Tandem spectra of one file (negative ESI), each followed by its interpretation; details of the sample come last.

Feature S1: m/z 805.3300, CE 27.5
59.0138 52 C2H3O2-
71.0138 36 C3H3O2-
89.0245 27 C3H5O3-
101.0244 21 C4H5O3-
113.0244 12 C5H5O3-
120.0821 12 C8H10N-
122.0612 27 C7H8NO-
134.0613 49 C8H8NO-
237.1031 10 C15H13N2O-
239.1189 14 C15H15N2O-
264.0905 11 C16H12N2O2-•
265.0978 13 C16H13N2O2-
279.1138 27 C17H15N2O2-
650.2359 13 C33H36N3O11-
651.2410 14
773.3036 63 C40H45N4O12- loss of CH4O
774.3058 15
805.3299 100 precursor
Result: [M-H]- of C41H50N4O13; a weak lead is C=CC1=C(C)C(Cc2[nH]c(C3c4[nH]c(Cc5[nH]c(C=O)c(C)c5CCOC5OC(CO)C(O)C(O)C5O)c(C)c4C(=O)C3C(=O)OC)c(CCC(=O)O)c2C)NC1=O or something close to it. Class: Tetrapyrroles and derivatives.
Ranked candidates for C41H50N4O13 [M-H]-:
0.61 C=CC1=C(C)C(Cc2[nH]c(C3c4[nH]c(Cc5[nH]c(C=O)c(C)c5CCOC5OC(CO)C(O)C(O)C5O)c(C)c4C(=O)C3C(=O)OC)c(CCC(=O)O)c2C)NC1=O
0.39 none of these

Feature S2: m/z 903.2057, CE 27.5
71.0139 11 C3H3O2-
101.0244 5 C4H5O3-
151.0038 15
160.0163 11
175.0400 16 C10H7O3-
193.0505 6 C10H9O4-
243.0302 6 C13H7O5-
255.0302 9
271.0249 60
272.0290 6
299.0197 100
300.0268 38
301.0352 59 C15H9O7-
462.0809 23 C21H18O12-•
463.0876 8 C21H19O12-
787.1939 90 C33H39O22-
788.1978 20
903.2015 11 precursor
Result: C37H43O26-; most likely C37H44O26 as [M-H]-. No structure assigned. Class: Flavonoids.

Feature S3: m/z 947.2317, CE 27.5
85.0296 5 C4H5O2-
113.0244 5 C5H5O3-
151.0039 8
227.0349 33 C13H7O4-
229.0500 4 C13H9O4-
255.0299 66
256.0357 7
257.0457 4 C14H9O5-
283.0247 5
284.0327 100 C15H8O6-•
285.0399 35
771.1994 56 C33H39O21-
772.2010 10
947.2308 20 precursor
Result: C39H47O27-; most likely C39H48O27 as [M-H]-. No structure assigned. Class: Flavonoids.

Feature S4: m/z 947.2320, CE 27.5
71.0137 4 C3H3O2-
85.0293 6 C4H5O2-
113.0244 6 C5H5O3-
151.0034 5
161.0241 5 C9H5O3-
227.0350 23 C13H7O4-
229.0502 10 C13H9O4-
255.0295 42
257.0446 6
284.0325 46 C15H8O6-•
285.0403 100 C15H9O6-
286.0436 5
447.0935 8 C21H19O11-
609.1496 10
771.1920 28
772.2056 5
785.1733 5
947.2289 17 precursor
Result: C39H47O27-; most likely C39H48O27 as [M-H]-. No structure assigned. Class: Flavonoids.

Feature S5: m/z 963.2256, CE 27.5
107.0139 7
121.0296 4 C7H5O2-
151.0037 30
160.0165 5
175.0397 4 C10H7O3-
178.9986 14
243.0297 11 C13H7O5-
255.0298 22
271.0246 55
272.0295 6
299.0195 16
300.0275 100 C15H8O7-•
301.0350 76 C15H9O7-
302.0392 4
625.1407 23 C27H29O17-
787.1948 19 C33H39O22-
801.1725 19 C33H37O23-
963.2249 36 precursor
Result: C39H47O28-; most likely C39H48O28 as [M-H]-. No structure assigned. Class: Flavonoids.

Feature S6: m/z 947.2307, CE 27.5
151.0037 4
227.0349 16 C13H7O4-
229.0506 11 C13H9O4-
255.0299 24
257.0456 7 C14H9O5-
284.0328 21 C15H8O6-•
285.0405 100 C15H9O6-
286.0439 7
771.1987 28 C33H39O21-
772.2006 4
947.2318 10 precursor
Result: C39H47O27-; most likely C39H48O27 as [M-H]-. No structure assigned. Class: Flavonoids.

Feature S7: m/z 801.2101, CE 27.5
107.0140 4
151.0037 12
242.0224 5
243.0296 13 C13H7O5-
255.0299 10
270.0174 6
271.0247 25
272.0315 5
285.0413 5 C15H9O6-
299.0197 26
300.0272 35 C15H8O7-•
313.0354 16 C16H9O7-
314.0431 25 C16H10O7-•
315.0509 100 C16H11O7-
316.0543 9
477.1039 14 C22H21O12-
639.1566 75 C28H31O17-
640.1600 14
Result: [M-H]- of C34H42O22; a weak lead is COc1cc(-c2oc3cc(OC4OC(COC5OC(CO)C(O)C(O)C5O)C(O)C(O)C4O)cc(O)c3c(=O)c2OC2OC(CO)C(O)C(O)C2O)ccc1O or something close to it. Class: Flavonoids.

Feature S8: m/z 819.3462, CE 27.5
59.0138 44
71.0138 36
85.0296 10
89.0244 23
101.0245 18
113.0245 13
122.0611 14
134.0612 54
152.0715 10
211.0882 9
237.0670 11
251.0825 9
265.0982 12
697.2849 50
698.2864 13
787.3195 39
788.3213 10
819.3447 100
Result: Losses from the precursor: CH4O to 787.3195. Small ions: 152.0715 C8H10NO2-, 122.0611 C7H8NO-, 113.0245 C5H5O3-, 101.0245 C4H5O3-, 89.0244 C3H5O3-, 85.0296 C4H5O2-, 71.0138 C3H3O2-, 59.0138 C2H3O2-. Commonly read as 113.0245 (hexuronic acid or hexose fragment), 89.0244 (lactate), though other structures fit.

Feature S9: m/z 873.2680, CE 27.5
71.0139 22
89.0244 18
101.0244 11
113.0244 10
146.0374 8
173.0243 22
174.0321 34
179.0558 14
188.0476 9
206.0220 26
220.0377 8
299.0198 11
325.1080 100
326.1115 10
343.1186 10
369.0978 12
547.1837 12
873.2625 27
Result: Small ions: 113.0244 C5H5O3-, 101.0244 C4H5O3-, 89.0244 C3H5O3-, 71.0139 C3H3O2-. Commonly read as 89.0244 (lactate), though other structures fit.

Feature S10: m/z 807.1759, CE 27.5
151.0040 4
227.0347 11 C13H7O4-
255.0298 45
256.0349 5
283.0248 62
284.0321 55 C15H8O6-•
285.0400 29 C15H9O6-
446.0857 6
609.1461 100
610.1500 20
771.1988 5 C33H39O21- loss of HCl
Result: [M+Cl]- of C33H40O21; a weak lead is O=c1c(OC2OC(CO)C(OC3OC(CO)C(O)C(O)C3O)C(O)C2O)c(-c2ccc(O)cc2)oc2cc(OC3OC(CO)C(O)C(O)C3O)cc(O)c12 or something close to it. Class: Flavonoids.
Ranked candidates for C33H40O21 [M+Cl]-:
0.04 O=c1c(OC2OC(CO)C(OC3OC(CO)C(O)C(O)C3O)C(O)C2O)c(-c2ccc(O)cc2)oc2cc(OC3OC(CO)C(O)C(O)C3O)cc(O)c12
0.04 Kaempferol 3,7,4'-O-triglucoside, O=c1c(OC2OC(CO)C(O)C(O)C2O)c(-c2ccc(OC3OC(CO)C(O)C(O)C3O)cc2)oc2cc(OC3OC(CO)C(O)C(O)C3O)cc(O)c12
0.03 Kaempferol 3-sophoroside-7-glucoside, O=c1c(OC2OC(CO)C(O)C(O)C2OC2OC(CO)C(O)C(O)C2O)c(-c2ccc(O)cc2)oc2cc(OC3OC(CO)C(O)C(O)C3O)cc(O)c12
0.89 none of these

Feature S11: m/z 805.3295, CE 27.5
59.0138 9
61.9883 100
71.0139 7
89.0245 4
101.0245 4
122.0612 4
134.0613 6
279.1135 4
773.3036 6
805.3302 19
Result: Small ions: 71.0139 C3H3O2-, 59.0138 C2H3O2-.

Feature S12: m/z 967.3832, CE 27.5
71.0138 19 C3H3O2-
85.0296 5 C4H5O2-
89.0245 11 C3H5O3-
101.0244 9 C4H5O3-
113.0244 7 C5H5O3-
122.0613 10 C7H8NO-
134.0612 26 C8H8NO-
152.0720 6 C8H10NO2-
251.0824 8 C15H11N2O2-
265.0975 8
279.1140 12 C17H15N2O2-
773.3038 20
787.3190 26
805.3302 100
806.3340 21
829.3302 26
830.3346 5
847.3418 7
Result: C47H59N4O18-; most likely C47H60N4O18 as [M-H]-. No structure assigned.

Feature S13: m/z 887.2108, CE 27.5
71.0138 8 C3H3O2-
113.0247 6 C5H5O3-
151.0038 29
178.9990 9
243.0299 10 C13H7O5-
255.0302 13
271.0248 60
285.0388 9
299.0199 84
300.0271 77 C15H8O7-•
301.0353 100 C15H9O7-
302.0381 10
462.0814 19 C21H18O12-•
463.0878 20 C21H19O12-
625.1423 8 C27H29O17-
787.1946 40 C33H39O22-
788.1979 9
887.2090 55 precursor
Result: C37H43O25-; most likely C37H44O25 as [M-H]-. No structure assigned. Class: Flavonoids.

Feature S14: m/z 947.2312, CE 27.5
85.0295 5 C4H5O2-
151.0035 7
227.0350 33 C13H7O4-
255.0298 65
256.0352 8
283.0241 5
284.0326 100 C15H8O6-•
285.0398 38
771.1992 50 C33H39O21-
772.2017 10
947.2302 21 precursor
Result: C39H47O27-; most likely C39H48O27 as [M-H]-. No structure assigned.

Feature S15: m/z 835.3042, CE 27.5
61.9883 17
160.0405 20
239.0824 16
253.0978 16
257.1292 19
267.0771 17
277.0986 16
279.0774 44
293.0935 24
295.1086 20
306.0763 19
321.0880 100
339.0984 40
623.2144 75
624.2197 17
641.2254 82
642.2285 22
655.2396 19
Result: No confident match or formula.

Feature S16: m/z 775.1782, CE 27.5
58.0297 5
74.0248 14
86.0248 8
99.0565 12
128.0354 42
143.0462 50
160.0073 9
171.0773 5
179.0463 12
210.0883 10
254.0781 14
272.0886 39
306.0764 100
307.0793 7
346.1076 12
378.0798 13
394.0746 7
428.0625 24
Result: Small ions: 171.0773 C7H11N2O3-, 143.0462 C5H7N2O3-, 128.0354 C5H6NO3-, 99.0565 C4H7N2O-, 86.0248 C3H4NO2-, 74.0248 C2H4NO2-, 58.0297 C2H4NO-.

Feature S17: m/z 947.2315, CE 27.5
227.0350 16 C13H7O4-
229.0505 15 C13H9O4-
255.0299 26
257.0459 9 C14H9O5-
284.0325 24 C15H8O6-•
285.0404 100 C15H9O6-
286.0438 7
771.1990 42 C33H39O21-
772.2027 6
947.2322 15 precursor
Result: C39H47O27-; most likely C39H48O27 as [M-H]-. No structure assigned. Class: Flavonoids.

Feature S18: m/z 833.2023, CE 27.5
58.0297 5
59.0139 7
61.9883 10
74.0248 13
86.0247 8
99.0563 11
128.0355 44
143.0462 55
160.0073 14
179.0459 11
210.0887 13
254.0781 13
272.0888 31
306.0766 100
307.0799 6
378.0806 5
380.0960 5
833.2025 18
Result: Small ions: 143.0462 C5H7N2O3-, 128.0355 C5H6NO3-, 99.0563 C4H7N2O-, 86.0247 C3H4NO2-, 74.0248 C2H4NO2-, 59.0139 C2H3O2-, 58.0297 C2H4NO-.

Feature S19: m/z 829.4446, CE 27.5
59.0138 41 C2H3O2-
61.9884 9
69.9482 5
71.0139 45 C3H3O2-
72.9933 5 C2HO3-
73.0295 10 C3H5O2-
83.0137 7 C4H3O2-
85.0296 18 C4H5O2-
87.0088 5 C3H3O3-
89.0244 20 C3H5O3-
101.0245 30 C4H5O3-
111.0088 5 C5H3O3-
113.0245 16 C5H5O3-
119.0350 6 C4H7O4-
161.0459 4 C6H9O5-
488.1826 5
667.3921 10 C32H59O14-
829.4445 100 precursor
Result: Ion formula probably C38H69O19-.

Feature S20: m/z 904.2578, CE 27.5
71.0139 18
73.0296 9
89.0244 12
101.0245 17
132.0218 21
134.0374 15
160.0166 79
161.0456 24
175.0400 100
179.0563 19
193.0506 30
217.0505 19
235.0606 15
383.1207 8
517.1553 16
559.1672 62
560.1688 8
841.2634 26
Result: Small ions: 161.0456 C6H9O5-, 101.0245 C4H5O3-, 89.0244 C3H5O3-, 73.0296 C3H5O2-, 71.0139 C3H3O2-. Commonly read as 161.0456 (hexose fragment), though other structures fit.

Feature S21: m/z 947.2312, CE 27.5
69.9171 5
71.0139 5 C3H3O2-
85.0296 8 C4H5O2-
113.0245 8 C5H5O3-
151.0036 10
227.0349 34 C13H7O4-
229.0500 7 C13H9O4-
255.0298 74
256.0347 9
257.0459 7 C14H9O5-
283.0251 26
284.0325 100 C15H8O6-•
285.0401 73 C15H9O6-
447.0943 6 C21H19O11-
609.1463 23 C27H29O16-
771.1993 42 C33H39O21-
772.2041 8
947.2288 23 precursor
Result: C39H47O27-; most likely C39H48O27 as [M-H]-. No structure assigned. Class: Flavonoids.

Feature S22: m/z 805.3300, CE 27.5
59.0138 52 C2H3O2-
71.0138 36 C3H3O2-
89.0245 27 C3H5O3-
101.0244 21 C4H5O3-
113.0244 12 C5H5O3-
120.0821 12 C8H10N-
122.0612 27 C7H8NO-
134.0613 49 C8H8NO-
237.1031 10 C15H13N2O-
239.1189 14 C15H15N2O-
264.0905 11 C16H12N2O2-•
265.0978 13 C16H13N2O2-
279.1138 27 C17H15N2O2-
650.2359 13 C33H36N3O11-
651.2410 14
773.3036 63 C40H45N4O12- loss of CH4O
774.3058 15
805.3299 100 precursor
Result: [M-H]- of C41H50N4O13; a weak lead is C=CC1=C(C)C(Cc2[nH]c(C3c4[nH]c(Cc5[nH]c(C=O)c(C)c5CCOC5OC(CO)C(O)C(O)C5O)c(C)c4C(=O)C3C(=O)OC)c(CCC(=O)O)c2C)NC1=O or something close to it. Class: Tetrapyrroles and derivatives.
Ranked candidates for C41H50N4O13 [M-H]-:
0.61 C=CC1=C(C)C(Cc2[nH]c(C3c4[nH]c(Cc5[nH]c(C=O)c(C)c5CCOC5OC(CO)C(O)C(O)C5O)c(C)c4C(=O)C3C(=O)OC)c(CCC(=O)O)c2C)NC1=O
0.39 none of these

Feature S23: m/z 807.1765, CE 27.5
61.9884 5
107.0139 5
151.0037 13
227.0348 10 C13H7O4-
229.0503 6 C13H9O4-
255.0300 28
257.0457 9 C14H9O5-
283.0249 16
284.0325 34 C15H8O6-•
285.0404 100 C15H9O6-
286.0443 9
447.0933 26 C21H19O11-
609.1460 74
610.1501 15
Result: [M+Cl]- of C33H40O21; a weak lead is O=c1c(OC2OC(CO)C(OC3OC(CO)C(O)C(O)C3O)C(O)C2O)c(-c2ccc(O)cc2)oc2cc(OC3OC(CO)C(O)C(O)C3O)cc(O)c12 or something close to it. Class: Flavonoids.
Ranked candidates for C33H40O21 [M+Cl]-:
0.04 O=c1c(OC2OC(CO)C(OC3OC(CO)C(O)C(O)C3O)C(O)C2O)c(-c2ccc(O)cc2)oc2cc(OC3OC(CO)C(O)C(O)C3O)cc(O)c12
0.04 Kaempferol 3,7,4'-O-triglucoside, O=c1c(OC2OC(CO)C(O)C(O)C2O)c(-c2ccc(OC3OC(CO)C(O)C(O)C3O)cc2)oc2cc(OC3OC(CO)C(O)C(O)C3O)cc(O)c12
0.03 Kaempferol 3-sophoroside-7-glucoside, O=c1c(OC2OC(CO)C(O)C(O)C2OC2OC(CO)C(O)C(O)C2O)c(-c2ccc(O)cc2)oc2cc(OC3OC(CO)C(O)C(O)C3O)cc(O)c12
0.89 none of these

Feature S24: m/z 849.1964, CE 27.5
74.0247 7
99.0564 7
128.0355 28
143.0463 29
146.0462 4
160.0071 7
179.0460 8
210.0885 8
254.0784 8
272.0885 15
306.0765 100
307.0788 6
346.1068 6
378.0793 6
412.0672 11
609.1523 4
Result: Small ions: 143.0463 C5H7N2O3-, 128.0355 C5H6NO3-, 99.0564 C4H7N2O-, 74.0247 C2H4NO2-.

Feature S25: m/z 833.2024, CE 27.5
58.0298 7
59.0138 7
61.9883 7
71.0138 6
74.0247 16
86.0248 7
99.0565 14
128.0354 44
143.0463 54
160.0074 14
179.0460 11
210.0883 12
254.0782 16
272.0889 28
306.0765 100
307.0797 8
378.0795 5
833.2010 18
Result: Small ions: 143.0463 C5H7N2O3-, 128.0354 C5H6NO3-, 99.0565 C4H7N2O-, 86.0248 C3H4NO2-, 74.0247 C2H4NO2-, 71.0138 C3H3O2-, 59.0138 C2H3O2-, 58.0298 C2H4NO-. Commonly read as 74.0247 (glycinate), though other structures fit.

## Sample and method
Species named by the depositors: Allium macrostemon
Instrument: Q Exactive
Title: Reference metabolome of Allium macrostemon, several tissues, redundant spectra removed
